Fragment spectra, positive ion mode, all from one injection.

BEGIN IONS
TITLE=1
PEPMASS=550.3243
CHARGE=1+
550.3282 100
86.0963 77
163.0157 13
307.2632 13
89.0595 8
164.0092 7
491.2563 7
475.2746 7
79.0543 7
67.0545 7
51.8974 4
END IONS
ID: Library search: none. Tentative formulas, best first: C30H45N3NaO5+, score 0.19. By mass alone: 89.0595 C4H9O2+, 86.0963 C5H12N+, 79.0543 C6H7+, 67.0545 C5H7+. Possible markers: 86.0963 (leucine or isoleucine immonium). Retention 309 s. Energy setting: 27.5.

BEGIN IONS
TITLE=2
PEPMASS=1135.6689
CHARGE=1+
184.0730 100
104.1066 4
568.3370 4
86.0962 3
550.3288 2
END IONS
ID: Tentative composition C60H101N2O14P2+. Retention 308 s. Energy setting: 27.5.
Peak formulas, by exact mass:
104.1066 C5H14NO+

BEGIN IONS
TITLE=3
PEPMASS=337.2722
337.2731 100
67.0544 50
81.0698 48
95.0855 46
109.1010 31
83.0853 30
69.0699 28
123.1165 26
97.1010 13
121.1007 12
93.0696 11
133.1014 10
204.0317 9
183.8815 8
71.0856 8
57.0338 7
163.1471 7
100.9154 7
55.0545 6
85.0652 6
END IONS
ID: Likely the lipid MG 18:2 (C21H38O4, [M+H-H2O]+). Retention 314 s. Energy setting: 27.5.
Peak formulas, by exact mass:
337.2731 C21H37O3+ precursor
163.1471 C12H19+
133.1014 C10H13+
123.1165 C9H15+
121.1007 C9H13+
109.1010 C8H13+
97.1010 C7H13+
95.0855 C7H11+
93.0696 C7H9+
85.0652 C5H9O+
83.0853 C6H11+
81.0698 C6H9+
71.0856 C5H11+
69.0699 C5H9+
67.0544 C5H7+
57.0338 C3H5O+
55.0545 C4H7+

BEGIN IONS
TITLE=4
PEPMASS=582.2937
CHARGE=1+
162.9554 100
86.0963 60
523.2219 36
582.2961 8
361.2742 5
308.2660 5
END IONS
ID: C28H50KNO7P+; most likely C28H50NO7P as [M+K]+. No structure assigned. Retention 310 s. Energy setting: 27.5.
Peak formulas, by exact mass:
582.2961 C28H50KNO7P+ precursor
523.2219 C25H41KO7P+
361.2742 C23H37O3+
162.9554 C2H5KO4P+
86.0963 C5H12N+

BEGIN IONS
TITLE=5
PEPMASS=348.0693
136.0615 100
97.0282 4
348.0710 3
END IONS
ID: Tentatively adenosine 5'-monophosphate, Nc1ncnc2c1ncn2C1OC(COP(=O)(O)O)C(O)C1O or a related isomer (C10H14N5O7P, [M+H]+). Retention 309 s. Energy setting: 27.5.
Peak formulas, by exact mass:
348.0710 C10H15N5O7P+ precursor
136.0615 C5H6N5+
97.0282 C5H5O2+
Possible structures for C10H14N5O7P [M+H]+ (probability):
adenosine 5'-monophosphate, Nc1ncnc2c1ncn2C1OC(COP(=O)(O)O)C(O)C1O 48%
2'-Adenylic acid, Nc1ncnc2c1ncn2C1OC(CO)C(O)C1OP(=O)(O)O 7%
3'-AMP, Nc1ncnc2c1ncn2C1OC(CO)C(OP(=O)(O)O)C1O 5%
Alpha-adenosine monophosphate, Nc1ncnc2ncn(C3OC(COP(=O)(O)O)C(O)C3O)c12 4%
none of these 36%

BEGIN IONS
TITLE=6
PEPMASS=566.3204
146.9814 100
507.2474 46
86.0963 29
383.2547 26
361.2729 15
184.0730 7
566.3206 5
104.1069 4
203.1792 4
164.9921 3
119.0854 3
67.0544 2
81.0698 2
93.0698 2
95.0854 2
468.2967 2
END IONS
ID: C28H50NNaO7P+; most likely C28H50NO7P as [M+Na]+. No structure assigned. Likely class: Glycerophospholipids. Retention 310 s. Energy setting: 27.5.
Peak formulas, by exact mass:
566.3206 C28H50NNaO7P+ precursor
507.2474 C25H41NaO7P+
361.2729 C23H37O3+
146.9814 C2H5NaO4P+
104.1069 C5H14NO+
86.0963 C5H12N+

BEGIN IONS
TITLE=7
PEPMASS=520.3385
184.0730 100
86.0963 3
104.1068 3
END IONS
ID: Likely the lipid LPC 18:2 (C26H50NO7P, [M+H]+). Retention 316 s. Energy setting: 27.5.

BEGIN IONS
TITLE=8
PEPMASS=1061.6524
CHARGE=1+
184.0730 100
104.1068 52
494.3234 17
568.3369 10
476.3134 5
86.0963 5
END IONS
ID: Tentative composition C52H100N2NaO14P2+. This scan alone may not settle the call. Retention 315 s. Energy setting: 27.5.
Peak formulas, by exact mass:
104.1068 C5H14NO+
86.0963 C5H12N+

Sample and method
Instrument: Thermo Q Exactive Orbitrap
Method: positive mode
Run type: pooled QC
Sample: treatment: Control Diet; chromatography: Reversed phase; Imtakt Cadenza CD-C18 (150 x 2.1mm, 3um); sample source: Heart
Study: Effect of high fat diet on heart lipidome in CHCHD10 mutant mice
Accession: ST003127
